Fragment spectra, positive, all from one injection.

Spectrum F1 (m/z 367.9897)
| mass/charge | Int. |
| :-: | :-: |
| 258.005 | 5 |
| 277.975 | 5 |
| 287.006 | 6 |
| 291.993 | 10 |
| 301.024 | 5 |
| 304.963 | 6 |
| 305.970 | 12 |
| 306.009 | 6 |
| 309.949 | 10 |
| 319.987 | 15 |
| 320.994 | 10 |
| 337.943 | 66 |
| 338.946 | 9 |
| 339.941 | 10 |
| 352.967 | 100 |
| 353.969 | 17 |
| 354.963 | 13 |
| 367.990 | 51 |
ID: Mass differences fit CH4S to 319.987. Ranked ion formulas (unconfirmed): C15H8FKN3O3S+, score 0.79. Top candidate: [M+K]+ of C15H8FN3O3S. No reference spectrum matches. Elutes at 720 s.

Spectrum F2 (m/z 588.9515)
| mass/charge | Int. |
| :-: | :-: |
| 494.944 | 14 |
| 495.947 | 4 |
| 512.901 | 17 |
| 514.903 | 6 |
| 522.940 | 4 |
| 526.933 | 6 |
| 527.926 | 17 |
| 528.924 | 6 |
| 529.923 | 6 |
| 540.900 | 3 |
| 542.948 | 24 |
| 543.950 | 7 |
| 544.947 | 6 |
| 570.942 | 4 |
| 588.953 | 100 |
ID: Likely inorganic or metal-containing ion. Elutes at 835 s.

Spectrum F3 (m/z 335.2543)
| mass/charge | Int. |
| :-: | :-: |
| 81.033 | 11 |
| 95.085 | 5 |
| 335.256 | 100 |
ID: Ion formula C19H36NaO3+; adduct and structure open. Another ion of the same compound would help confirm this. Elutes at 909 s.
Peaks: m/z 335.256 precursor; m/z 95.085 C7H11+; m/z 81.033 C5H5O+

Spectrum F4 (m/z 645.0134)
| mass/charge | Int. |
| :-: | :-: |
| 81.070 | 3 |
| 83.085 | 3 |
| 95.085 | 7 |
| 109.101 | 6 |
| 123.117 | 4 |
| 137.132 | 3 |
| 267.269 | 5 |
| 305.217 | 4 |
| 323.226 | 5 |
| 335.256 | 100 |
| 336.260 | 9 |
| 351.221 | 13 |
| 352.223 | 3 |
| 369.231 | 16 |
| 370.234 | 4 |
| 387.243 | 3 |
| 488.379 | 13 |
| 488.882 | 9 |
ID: Small ions: 109.101 C8H13+, 95.085 C7H11+. No confident formula. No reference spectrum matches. Elutes at 911 s.

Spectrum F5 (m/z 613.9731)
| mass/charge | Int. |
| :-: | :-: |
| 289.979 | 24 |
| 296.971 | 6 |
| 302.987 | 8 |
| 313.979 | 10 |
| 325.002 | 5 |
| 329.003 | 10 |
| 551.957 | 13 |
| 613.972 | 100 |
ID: Likely inorganic or metal-containing ion. Elutes at 951 s.

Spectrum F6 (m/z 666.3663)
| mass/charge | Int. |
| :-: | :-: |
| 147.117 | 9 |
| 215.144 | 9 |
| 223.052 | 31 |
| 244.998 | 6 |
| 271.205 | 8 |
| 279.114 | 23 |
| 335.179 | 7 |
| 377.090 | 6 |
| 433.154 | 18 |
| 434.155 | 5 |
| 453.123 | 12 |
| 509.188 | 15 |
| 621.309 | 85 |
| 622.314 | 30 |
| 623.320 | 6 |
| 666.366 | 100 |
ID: Mass differences fit C2H7N to 621.309. Small ions: 147.117 C11H15+. No confident formula. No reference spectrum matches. Elutes at 1083 s.

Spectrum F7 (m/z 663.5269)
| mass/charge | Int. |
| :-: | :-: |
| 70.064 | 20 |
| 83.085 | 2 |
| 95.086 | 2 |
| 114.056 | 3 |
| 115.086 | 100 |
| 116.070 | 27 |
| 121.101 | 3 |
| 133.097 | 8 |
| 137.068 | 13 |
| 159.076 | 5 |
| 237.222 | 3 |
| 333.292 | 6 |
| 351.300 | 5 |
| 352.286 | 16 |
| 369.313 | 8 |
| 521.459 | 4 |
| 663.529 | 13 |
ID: C37H72N2NaO6+; most likely C37H72N2O6 as [M+Na]+. No structure assigned. Class: Carboxylic acids and derivatives. Another ion of the same compound would help confirm this. Elutes at 1167 s.
Peaks: m/z 663.529 precursor; m/z 369.313 C24H42NaO+; m/z 159.076 C6H11N2O3+; m/z 137.068 C5H10N2NaO+; m/z 133.097 C5H13N2O2+; m/z 116.070 C5H10NO2+; m/z 115.086 C5H11N2O+; m/z 70.064 C4H8N+

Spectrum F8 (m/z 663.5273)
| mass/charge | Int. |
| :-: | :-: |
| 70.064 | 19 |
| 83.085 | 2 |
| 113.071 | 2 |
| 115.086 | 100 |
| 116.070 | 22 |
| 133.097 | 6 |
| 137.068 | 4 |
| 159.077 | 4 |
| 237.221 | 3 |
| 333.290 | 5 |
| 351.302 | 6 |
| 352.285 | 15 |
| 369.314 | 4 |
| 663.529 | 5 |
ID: C37H72N2NaO6+; most likely C37H72N2O6 as [M+Na]+. No structure assigned. Another ion of the same compound would help confirm this. Elutes at 1223 s.
Peaks: m/z 663.529 precursor; m/z 352.285 C21H38NO3+; m/z 333.290 C21H37N2O+; m/z 159.077 C9H12NaO+; m/z 133.097 C5H13N2O2+; m/z 116.070 C5H10NO2+; m/z 115.086 C5H11N2O+; m/z 70.064 C4H8N+

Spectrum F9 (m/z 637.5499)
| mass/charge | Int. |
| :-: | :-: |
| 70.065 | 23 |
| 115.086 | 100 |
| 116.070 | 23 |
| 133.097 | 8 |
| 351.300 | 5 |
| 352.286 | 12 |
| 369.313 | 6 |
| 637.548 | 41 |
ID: C38H73N2O5+; most likely C38H72N2O5 as [M+H]+. No structure assigned. Elutes at 1241 s.
Peaks: m/z 637.548 precursor; m/z 352.286 C21H38NO3+; m/z 351.300 C21H39N2O2+; m/z 133.097 C5H13N2O2+; m/z 116.070 C5H10NO2+; m/z 115.086 C5H11N2O+; m/z 70.065 C4H8N+
Ranked candidates for C38H72N2O5 [M+H]+: CCCCCCCCC=CCCCCCCCC(=O)OC(CCCCCCC)CCCCCCC(=O)NC(CCCN)C(=O)O: 12%; CCCCCCC=CCCCCCCCC(=O)OC(CCCCCCCC)CCCCCCCC(=O)NC(CCCN)C(=O)O: 4%; CCCCCCCCC=CCCCCCCCC(=O)OC(CCCCCCCCCCCC)CC(=O)NC(CCCN)C(=O)O (in silico): 4%; CCCCCCCCC=CCCCCCCCCCC(=O)OC(CCCCCC)CCCCCC(=O)NC(CCCN)C(=O)O: 3%; other: 77%

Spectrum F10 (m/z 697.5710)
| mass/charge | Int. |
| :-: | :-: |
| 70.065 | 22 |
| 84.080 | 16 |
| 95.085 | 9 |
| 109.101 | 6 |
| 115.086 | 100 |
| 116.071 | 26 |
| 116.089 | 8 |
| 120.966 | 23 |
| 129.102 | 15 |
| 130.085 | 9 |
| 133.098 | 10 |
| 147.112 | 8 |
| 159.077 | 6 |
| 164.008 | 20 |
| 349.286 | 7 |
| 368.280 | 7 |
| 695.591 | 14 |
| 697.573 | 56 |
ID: Small ions: 147.112 C6H15N2O2+, 129.102 C6H13N2O+, 116.071 C5H10NO2+, 115.086 C5H11N2O+, 109.101 C8H13+, 95.085 C7H11+, 84.080 C5H10N+, 70.065 C4H8N+. Ranked ion formulas (unconfirmed): C40H77N2O7+, score 0.24. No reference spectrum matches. Elutes at 1253 s.

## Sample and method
Species: Burkholderia
MS platform: impact
Extract: ethyl acetate
Treatment: untreated control
Medium: LB
Strain: Burkholderia cenocepacia J2315
Time: 48 h
Data set: Burkholderia trimethoprim LB
